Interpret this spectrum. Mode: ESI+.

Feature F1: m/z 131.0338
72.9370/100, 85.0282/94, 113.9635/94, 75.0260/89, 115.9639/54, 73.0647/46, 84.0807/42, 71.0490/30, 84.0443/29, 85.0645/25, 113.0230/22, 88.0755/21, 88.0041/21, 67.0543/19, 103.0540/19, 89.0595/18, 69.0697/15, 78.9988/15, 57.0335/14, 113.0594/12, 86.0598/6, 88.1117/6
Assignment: Precursor loses H2O to 113.0230, CH2O2 to 85.0282, C2H2O3 to 57.0335. Low-mass fragments fit 113.0230 C5H5O3+, 85.0282 C4H5O2+, 71.0490 C4H7O+, 57.0335 C3H5O+. Eluted at 2.2 min.

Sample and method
Listed for the study as a whole: Bacteria, Fungi
MS platform: Q Exactive Plus
Sample metadata: method: reverse phase LC-MS/MS, Q Exactive Plus; material: wood shavings extract; extract: 50% methanol soak
Study: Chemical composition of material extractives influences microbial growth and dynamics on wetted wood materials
